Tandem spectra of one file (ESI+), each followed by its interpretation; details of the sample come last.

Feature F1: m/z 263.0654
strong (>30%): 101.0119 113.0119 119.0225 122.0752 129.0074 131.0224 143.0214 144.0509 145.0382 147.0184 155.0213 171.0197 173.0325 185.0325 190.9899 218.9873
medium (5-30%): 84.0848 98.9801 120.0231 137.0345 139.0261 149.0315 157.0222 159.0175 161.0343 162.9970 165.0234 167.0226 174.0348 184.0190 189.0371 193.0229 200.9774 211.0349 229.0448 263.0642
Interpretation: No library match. Formula: undetermined. Mass differences fit C5H8O4 to 131.0224, C6H10O5 to 101.0119. Retention 0.4 min.

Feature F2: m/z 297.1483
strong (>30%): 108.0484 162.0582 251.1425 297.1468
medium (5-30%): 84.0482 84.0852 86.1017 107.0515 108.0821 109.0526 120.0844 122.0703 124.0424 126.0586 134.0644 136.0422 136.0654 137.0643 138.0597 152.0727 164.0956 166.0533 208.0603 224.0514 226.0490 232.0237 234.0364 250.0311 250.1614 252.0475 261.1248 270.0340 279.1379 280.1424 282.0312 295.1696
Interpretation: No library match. Tentative formulas, best first: C11H25N2O5S+ (55% of fragment height). Mass differences fit H2O to 279.1379, CH2O2 to 251.1425. Retention 2.7 min.

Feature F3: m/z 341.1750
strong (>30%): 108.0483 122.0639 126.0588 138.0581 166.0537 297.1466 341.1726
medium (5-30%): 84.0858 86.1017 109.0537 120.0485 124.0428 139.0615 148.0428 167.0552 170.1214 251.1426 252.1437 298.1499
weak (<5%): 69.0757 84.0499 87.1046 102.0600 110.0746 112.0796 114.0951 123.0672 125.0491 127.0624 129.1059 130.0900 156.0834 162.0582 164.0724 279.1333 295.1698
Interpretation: Likely metal adduct ion. Retention 3.0 min.

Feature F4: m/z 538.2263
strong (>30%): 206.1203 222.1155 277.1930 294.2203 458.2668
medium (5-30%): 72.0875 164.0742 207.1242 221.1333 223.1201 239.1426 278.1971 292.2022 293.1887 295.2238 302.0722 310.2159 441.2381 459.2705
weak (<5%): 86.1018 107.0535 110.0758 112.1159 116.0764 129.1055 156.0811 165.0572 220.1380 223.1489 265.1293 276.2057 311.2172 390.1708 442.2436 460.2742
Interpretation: Likely formula C25H35N3O8S ([M+H]+, ion C25H36N3O8S+). A better scan would help confirm this. Retention 3.3 min.
Fragment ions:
  164.0742 C6H14NO2S+
  220.1380 C10H22NO2S+
  277.1930 C16H25N2O2+
  292.2022 C16H26N3O2+
  302.0722 C12H16NO6S+
  458.2668 C25H36N3O5+

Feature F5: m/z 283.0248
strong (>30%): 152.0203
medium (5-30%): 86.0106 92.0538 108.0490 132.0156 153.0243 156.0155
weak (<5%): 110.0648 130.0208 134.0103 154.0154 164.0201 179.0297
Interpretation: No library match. Tentative formulas, best first: C7H11N2O8S+ (76% of fragment height). Retention 3.5 min.

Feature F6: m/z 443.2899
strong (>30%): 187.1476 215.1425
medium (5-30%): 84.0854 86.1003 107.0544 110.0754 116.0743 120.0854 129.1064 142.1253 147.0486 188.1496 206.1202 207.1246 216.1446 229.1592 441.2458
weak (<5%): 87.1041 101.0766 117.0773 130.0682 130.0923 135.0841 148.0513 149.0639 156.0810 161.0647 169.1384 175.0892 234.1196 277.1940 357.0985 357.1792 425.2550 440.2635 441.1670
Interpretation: Tentative composition C21H39N4O6+. A better scan would help confirm this. Retention 3.6 min.
Fragment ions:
  156.0810 C11H10N+
  187.1476 C14H19+
  206.1202 C12H16NO2+
  229.1592 C16H21O+
  277.1940 C16H25N2O2+

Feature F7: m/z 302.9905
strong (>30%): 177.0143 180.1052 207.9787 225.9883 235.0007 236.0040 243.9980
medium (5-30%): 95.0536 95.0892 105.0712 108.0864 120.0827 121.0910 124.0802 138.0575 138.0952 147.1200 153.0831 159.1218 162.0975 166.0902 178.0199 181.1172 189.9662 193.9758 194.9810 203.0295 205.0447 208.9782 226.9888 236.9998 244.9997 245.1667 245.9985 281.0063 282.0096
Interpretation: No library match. Formula: undetermined. Retention 4.0 min.

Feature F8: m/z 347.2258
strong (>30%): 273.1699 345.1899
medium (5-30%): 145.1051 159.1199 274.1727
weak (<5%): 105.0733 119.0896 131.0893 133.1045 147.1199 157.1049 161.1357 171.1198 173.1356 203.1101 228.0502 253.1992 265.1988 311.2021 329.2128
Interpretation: Tentative composition C21H31O4+. A better scan would help confirm this. Some main peaks are unassigned, so the spectrum may be mixed. Retention 4.0 min.

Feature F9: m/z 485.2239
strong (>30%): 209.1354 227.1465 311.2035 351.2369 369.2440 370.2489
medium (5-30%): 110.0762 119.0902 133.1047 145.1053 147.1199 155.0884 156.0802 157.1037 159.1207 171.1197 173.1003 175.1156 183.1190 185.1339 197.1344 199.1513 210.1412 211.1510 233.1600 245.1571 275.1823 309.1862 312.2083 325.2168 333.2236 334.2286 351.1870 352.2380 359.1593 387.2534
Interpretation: Likely formula C24H36O8S ([M+H]+, ion C24H37O8S+). Class: Steroids and steroid derivatives. Retention 4.6 min.
Fragment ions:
  119.0902 C6H15S+
  133.1047 C7H17S+
  145.1053 C8H17S+
  147.1199 C8H19S+
  155.0884 C9H15S+
  157.1037 C12H13+
  159.1207 C9H19S+
  171.1197 C10H19S+
  173.1003 C9H17OS+
  175.1156 C9H19OS+
  183.1190 C14H15+
  185.1339 C14H17+
  197.1344 C15H17+
  199.1513 C12H23S+
  233.1600 C12H25O2S+
  309.1862 C21H25O2+
  325.2168 C22H29O2+
  333.2236 C21H33OS+
  351.1870 C16H31O6S+
  387.2534 C24H35O4+

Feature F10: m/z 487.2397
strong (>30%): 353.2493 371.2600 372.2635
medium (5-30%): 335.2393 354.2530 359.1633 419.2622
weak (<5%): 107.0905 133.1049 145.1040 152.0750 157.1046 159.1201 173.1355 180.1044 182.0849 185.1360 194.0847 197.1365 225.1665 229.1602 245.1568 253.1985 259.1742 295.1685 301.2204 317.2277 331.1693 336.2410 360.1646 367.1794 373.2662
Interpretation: Tentative composition C24H39O8S+. Retention 4.7 min.

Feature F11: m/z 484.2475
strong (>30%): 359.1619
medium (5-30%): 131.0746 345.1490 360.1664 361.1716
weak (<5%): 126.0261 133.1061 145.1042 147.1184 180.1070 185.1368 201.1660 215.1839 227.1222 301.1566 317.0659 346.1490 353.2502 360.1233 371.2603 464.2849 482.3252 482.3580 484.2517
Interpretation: Tentative composition C26H34N3O6+. The call may need more than this one scan. Retention 4.9 min.
Fragment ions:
  359.1619 C19H23N2O5+
  484.2517 C26H34N3O6+ (precursor)

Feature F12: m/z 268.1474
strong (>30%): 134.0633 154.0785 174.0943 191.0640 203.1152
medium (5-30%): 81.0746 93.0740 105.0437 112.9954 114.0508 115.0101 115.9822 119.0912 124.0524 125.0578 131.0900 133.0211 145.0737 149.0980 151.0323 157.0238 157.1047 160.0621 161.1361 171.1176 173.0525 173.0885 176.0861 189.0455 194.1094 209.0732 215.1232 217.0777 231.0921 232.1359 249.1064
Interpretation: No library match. Formula: undetermined. Mass differences fit C3H9N to 209.0732. Retention 5.2 min.

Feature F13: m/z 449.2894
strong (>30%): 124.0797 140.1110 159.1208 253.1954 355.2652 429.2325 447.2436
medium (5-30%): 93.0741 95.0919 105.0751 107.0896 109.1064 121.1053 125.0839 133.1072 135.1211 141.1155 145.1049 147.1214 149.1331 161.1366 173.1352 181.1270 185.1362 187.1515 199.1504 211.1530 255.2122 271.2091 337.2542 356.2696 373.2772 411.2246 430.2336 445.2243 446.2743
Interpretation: Composition C24H42NaO6+; not identified further. This ion alone may not settle the call. Some main peaks are unassigned, so the spectrum may be mixed. Retention 5.2 min.

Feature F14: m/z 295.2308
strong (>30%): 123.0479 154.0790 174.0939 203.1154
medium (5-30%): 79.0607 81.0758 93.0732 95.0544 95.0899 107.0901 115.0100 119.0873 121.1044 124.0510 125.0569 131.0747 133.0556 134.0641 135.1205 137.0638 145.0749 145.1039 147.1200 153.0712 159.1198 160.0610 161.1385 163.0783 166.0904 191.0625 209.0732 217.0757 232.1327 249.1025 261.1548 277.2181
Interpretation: Tentative composition C18H31O3+. Possibly formed in the source. Some main peaks are unassigned, so the spectrum may be mixed. Retention 5.5 min.

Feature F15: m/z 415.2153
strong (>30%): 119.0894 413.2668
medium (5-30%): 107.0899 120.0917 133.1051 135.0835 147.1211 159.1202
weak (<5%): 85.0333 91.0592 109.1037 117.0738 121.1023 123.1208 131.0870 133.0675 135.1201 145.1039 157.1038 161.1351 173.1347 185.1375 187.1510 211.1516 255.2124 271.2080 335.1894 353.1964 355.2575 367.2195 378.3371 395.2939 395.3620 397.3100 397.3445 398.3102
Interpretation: Tentative composition C24H31O6+. Some main peaks are unassigned, so the spectrum may be mixed. Retention 6.0 min.

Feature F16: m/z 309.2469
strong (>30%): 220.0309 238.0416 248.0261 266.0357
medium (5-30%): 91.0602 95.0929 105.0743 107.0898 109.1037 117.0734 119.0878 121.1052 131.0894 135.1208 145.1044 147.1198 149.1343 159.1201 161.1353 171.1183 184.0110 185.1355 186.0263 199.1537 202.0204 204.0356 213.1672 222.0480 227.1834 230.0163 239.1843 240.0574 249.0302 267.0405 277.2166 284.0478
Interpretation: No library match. Formula: undetermined. Retention 6.3 min.

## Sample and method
Source: Mus musculus
Instrument: impact
Study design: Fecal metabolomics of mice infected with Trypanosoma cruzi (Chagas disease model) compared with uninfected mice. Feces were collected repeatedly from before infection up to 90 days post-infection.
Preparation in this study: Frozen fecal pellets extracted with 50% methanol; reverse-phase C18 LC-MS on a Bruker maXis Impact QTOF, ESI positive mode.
Extract: 50% methanol
Latitude and longitude as deposited: 32.84 N, 117.26 W
Treatment: Trypanosoma cruzi infection (CL+Luc)
Material: feces
Time: day 90 post-infection
Method: LC-MS C18 positive ESI, maXis Impact
Health: Chagas disease (infected)
Infection phase: post
